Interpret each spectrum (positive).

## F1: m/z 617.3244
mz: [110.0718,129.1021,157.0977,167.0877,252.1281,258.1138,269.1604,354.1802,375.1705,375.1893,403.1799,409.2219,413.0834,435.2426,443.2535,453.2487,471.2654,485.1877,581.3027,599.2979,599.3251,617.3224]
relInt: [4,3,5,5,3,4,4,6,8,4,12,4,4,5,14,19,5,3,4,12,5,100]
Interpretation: Precursor loses 2 H2O to 581.3027, C6H10O4 to 471.2654. RT 3.0 min.

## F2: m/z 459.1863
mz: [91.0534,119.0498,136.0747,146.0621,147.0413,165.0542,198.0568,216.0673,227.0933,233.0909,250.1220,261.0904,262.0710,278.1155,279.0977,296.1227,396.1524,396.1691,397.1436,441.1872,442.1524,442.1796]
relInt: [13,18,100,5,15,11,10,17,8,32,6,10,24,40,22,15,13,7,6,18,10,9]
assignment: ["C7H7+","C8H7O+",null,null,"C4H7N2O4+","C9H9O3+",null,"C12H10NO3+",null,"C12H13N2O3+","C17H16NO+","C18H13O2+","C13H12NO5+",null,"C13H15N2O5+","C13H18N3O5+",null,null,null,null,null,null]
Interpretation: C22H27N4O7+; most likely C22H26N4O7 as [M+H]+. No structure assigned. RT 3.0 min.
Chance of each structure for C22H26N4O7 [M+H]+: 0.20 Tyr-Asn-Tyr, NC(=O)CC(NC(=O)C(N)Cc1ccc(O)cc1)C(=O)NC(Cc1ccc(O)cc1)C(=O)O | 0.11 NC(Cc1ccc(O)cc1)C(=O)NCC(=O)NCC(=O)NC(Cc1ccc(O)cc1)C(=O)O | 0.08 Asn-Tyr-Tyr, NC(=O)CC(N)C(=O)NC(Cc1ccc(O)cc1)C(=O)NC(Cc1ccc(O)cc1)C(=O)O | 0.07 Tyr-Tyr-Asn, NC(=O)CC(NC(=O)C(Cc1ccc(O)cc1)NC(=O)C(N)Cc1ccc(O)cc1)C(=O)O | 0.54 not listed

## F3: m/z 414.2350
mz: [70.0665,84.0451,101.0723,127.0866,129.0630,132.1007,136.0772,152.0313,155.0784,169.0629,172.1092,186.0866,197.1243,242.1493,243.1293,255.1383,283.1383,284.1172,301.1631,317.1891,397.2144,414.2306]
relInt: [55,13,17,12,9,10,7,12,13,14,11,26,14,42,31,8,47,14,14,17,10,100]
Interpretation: Fragments with one fitting formula: 84.0451 C4H6NO+. Possible markers: 84.0451 (glutamate or glutamine fragment). RT 3.0 min.

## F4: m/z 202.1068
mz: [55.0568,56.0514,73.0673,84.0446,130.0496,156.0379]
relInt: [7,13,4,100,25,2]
assignment: [null,null,null,"C4H6NO+","C5H8NO3+ (C4H8O lost)",null]
Interpretation: C9H16NO4+; most likely C9H15NO4 as [M+H]+. No structure assigned. Class: Carboxylic acids and derivatives. RT 3.0 min.

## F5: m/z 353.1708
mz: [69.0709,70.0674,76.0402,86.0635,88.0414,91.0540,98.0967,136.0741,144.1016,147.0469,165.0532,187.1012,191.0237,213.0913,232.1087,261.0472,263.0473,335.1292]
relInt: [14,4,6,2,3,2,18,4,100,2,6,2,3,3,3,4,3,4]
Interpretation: Fragments with one fitting formula: 98.0967 C6H12N+, 76.0402 C2H6NO2+, 69.0709 C5H9+. RT 3.0 min.

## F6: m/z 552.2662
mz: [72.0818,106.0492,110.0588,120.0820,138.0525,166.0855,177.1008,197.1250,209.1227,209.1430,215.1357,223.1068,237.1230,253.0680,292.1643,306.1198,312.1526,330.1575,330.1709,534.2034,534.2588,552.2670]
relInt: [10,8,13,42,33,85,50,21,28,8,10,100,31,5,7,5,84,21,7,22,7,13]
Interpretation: Fragments with one fitting formula: 120.0820 C8H10N+, 106.0492 C3H8NO3+, 72.0818 C4H10N+. Possible markers: 120.0820 (phenylalanine immonium). RT 3.0 min.

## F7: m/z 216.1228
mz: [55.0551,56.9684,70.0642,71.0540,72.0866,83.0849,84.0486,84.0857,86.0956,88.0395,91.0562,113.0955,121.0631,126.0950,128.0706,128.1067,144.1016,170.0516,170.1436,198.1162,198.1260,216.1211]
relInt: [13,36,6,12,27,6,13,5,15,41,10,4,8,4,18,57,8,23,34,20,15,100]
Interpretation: Fragments with one fitting formula: 88.0395 C3H6NO2+, 86.0956 C5H12N+, 83.0849 C6H11+, 70.0642 C4H8N+, 55.0551 C4H7+. Possible markers: 86.0956 (leucine or isoleucine immonium). RT 3.0 min.

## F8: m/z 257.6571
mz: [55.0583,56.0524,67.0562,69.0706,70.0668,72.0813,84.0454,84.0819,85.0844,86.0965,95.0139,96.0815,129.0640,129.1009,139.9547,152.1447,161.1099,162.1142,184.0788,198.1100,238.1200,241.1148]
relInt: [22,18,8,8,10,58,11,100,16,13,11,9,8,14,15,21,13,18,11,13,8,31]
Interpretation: Unknown. RT 3.0 min.

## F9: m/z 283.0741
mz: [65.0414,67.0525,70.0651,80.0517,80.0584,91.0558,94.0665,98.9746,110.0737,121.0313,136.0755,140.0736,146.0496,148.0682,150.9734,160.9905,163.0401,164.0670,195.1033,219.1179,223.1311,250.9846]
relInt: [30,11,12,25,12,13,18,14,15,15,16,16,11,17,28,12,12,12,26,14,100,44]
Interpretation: The ion is C10H16N2NaO4S+. This ion alone may not settle the call. Much of the strong signal is not assigned to this ion. RT 3.1 min.

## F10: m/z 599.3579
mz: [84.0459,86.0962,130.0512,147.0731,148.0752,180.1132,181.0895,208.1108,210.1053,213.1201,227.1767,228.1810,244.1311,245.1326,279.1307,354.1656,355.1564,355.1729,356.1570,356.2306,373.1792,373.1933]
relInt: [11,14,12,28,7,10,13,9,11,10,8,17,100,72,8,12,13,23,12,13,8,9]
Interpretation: C27H48N7O8+; most likely C27H47N7O8 as [M+H]+. No structure assigned. Class: Polypeptides. The selected precursor is its M+1 isotope peak. RT 3.1 min.

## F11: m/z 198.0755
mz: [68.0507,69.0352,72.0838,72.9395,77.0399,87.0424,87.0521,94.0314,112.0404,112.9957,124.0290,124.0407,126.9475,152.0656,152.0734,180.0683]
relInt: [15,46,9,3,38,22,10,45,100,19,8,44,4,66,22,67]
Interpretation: Best ion formula, uncertain: C9H12NO4+. The call may need more than this one scan. RT 3.1 min.

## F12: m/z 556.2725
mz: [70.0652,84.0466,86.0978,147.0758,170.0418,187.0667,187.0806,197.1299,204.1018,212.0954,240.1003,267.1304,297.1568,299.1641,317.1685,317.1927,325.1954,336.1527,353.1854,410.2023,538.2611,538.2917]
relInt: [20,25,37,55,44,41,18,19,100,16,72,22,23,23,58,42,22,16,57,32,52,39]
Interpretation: Precursor loses H2O to 538.2611. Fragments with one fitting formula: 147.0758 C5H11N2O3+, 70.0652 C4H8N+. Possible markers: 70.0652 (proline immonium). RT 3.1 min.

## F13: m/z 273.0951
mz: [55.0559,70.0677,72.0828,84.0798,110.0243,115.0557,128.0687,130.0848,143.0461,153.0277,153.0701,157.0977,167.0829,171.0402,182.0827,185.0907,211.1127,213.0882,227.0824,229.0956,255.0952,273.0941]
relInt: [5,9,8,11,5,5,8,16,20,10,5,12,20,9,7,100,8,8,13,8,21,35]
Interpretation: Fragments with one fitting formula: 110.0243 C5H4NO2+, 84.0798 C5H10N+. RT 3.1 min.

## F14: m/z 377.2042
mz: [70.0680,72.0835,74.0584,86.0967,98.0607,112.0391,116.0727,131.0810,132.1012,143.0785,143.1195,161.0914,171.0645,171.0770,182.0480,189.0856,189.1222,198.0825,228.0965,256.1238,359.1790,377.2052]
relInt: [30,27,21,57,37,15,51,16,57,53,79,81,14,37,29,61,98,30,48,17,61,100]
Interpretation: Fragments with one fitting formula: 161.0914 C6H13N2O3+, 131.0810 C5H11N2O2+, 112.0391 C5H6NO2+, 98.0607 C5H8NO+, 86.0967 C5H12N+. Possible markers: 86.0967 (leucine or isoleucine immonium). RT 3.1 min.

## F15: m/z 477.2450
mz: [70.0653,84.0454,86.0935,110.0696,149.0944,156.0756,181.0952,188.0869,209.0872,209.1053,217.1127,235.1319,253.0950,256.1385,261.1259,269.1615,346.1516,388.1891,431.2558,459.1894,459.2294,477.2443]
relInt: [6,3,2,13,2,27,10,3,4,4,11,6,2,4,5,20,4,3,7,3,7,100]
assignment: ["C4H8N+","C4H6NO+",null,null,null,null,null,null,"C5H13N4O5+","C11H15NO3+•",null,null,null,null,null,"C12H21N4O3+","C16H20N5O4+","C20H26N3O5+ (C2H7N3O lost)",null,null,null,"precursor"]
Interpretation: Best ion formula, uncertain: C22H33N6O6+. RT 3.1 min.
Chance of each structure for C22H32N6O6 [M+H]+: 0.08 CCC(C)C(NC(=O)C1CCCN1C(=O)C1CCC(=O)N1)C(=O)NC(Cc1cnc[nH]1)C(=O)O (in silico) | 0.05 CC(C)CC(NC(=O)C1CCCN1C(=O)C1CCC(=O)N1)C(=O)NC(Cc1cnc[nH]1)C(=O)O (in silico) | 0.87 not listed

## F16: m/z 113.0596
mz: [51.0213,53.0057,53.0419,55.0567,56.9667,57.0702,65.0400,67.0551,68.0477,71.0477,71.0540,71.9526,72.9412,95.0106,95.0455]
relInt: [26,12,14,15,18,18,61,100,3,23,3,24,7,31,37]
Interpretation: Best ion formula, uncertain: C6H9O2+. May be an in-source fragment. RT 3.2 min.

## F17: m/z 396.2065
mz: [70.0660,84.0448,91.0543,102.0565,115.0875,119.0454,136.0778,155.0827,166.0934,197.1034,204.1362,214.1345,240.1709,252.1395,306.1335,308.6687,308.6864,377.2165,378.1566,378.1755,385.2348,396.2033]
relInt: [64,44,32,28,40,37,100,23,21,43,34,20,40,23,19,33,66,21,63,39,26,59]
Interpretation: Fragments with one fitting formula: 115.0875 C5H11N2O+, 91.0543 C7H7+, 84.0448 C4H6NO+, 70.0660 C4H8N+. Possible markers: 91.0543 (benzyl or tropylium), 84.0448 (glutamate or glutamine fragment), 70.0660 (proline immonium). RT 3.2 min.

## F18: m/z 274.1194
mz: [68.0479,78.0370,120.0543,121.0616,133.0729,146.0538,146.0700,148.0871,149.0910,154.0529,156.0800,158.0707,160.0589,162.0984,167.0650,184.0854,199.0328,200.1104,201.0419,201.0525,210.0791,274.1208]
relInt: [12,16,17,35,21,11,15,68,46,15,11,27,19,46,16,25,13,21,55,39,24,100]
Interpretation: No confident match or formula. RT 3.2 min.

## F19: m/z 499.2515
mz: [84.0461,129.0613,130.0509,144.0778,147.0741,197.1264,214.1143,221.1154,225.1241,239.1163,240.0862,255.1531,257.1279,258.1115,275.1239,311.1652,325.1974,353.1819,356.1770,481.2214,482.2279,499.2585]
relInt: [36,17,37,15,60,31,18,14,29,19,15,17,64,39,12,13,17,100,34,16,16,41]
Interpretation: Precursor loses NH3 to 482.2279. Fragments with one fitting formula: 130.0509 C5H8NO3+. RT 3.2 min.

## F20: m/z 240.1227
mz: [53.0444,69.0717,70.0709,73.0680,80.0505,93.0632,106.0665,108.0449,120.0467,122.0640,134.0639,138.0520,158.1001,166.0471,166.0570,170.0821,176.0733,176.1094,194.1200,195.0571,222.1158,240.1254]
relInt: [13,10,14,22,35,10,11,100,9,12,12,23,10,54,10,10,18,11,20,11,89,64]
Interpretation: C12H18NO4+; most likely C12H17NO4 as [M+H]+. No structure assigned. RT 3.3 min.

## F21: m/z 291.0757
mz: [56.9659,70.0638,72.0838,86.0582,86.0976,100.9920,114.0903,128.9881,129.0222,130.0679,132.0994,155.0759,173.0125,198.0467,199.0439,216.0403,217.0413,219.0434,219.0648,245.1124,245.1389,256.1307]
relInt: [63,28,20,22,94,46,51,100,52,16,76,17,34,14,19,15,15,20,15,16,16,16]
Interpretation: Precursor loses C6H10O5 to 129.0222. Fragments with one fitting formula: 86.0976 C5H12N+. Possible markers: 86.0976 (leucine or isoleucine immonium). RT 3.3 min.

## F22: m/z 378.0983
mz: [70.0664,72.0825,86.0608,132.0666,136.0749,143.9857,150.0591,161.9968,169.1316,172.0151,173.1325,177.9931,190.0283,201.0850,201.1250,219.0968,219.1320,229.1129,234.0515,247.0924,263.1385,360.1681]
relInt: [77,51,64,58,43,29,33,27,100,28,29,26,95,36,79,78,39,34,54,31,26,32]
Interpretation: Fragments with one fitting formula: 173.1325 C13H17+, 86.0608 C4H8NO+, 70.0664 C4H8N+. Possible markers: 70.0664 (proline immonium). RT 3.3 min.

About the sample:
Source given for the study: vinegar
Instrument: Agilent 5977B,  TripleTOF5600
Material: commercial vinegar
Study: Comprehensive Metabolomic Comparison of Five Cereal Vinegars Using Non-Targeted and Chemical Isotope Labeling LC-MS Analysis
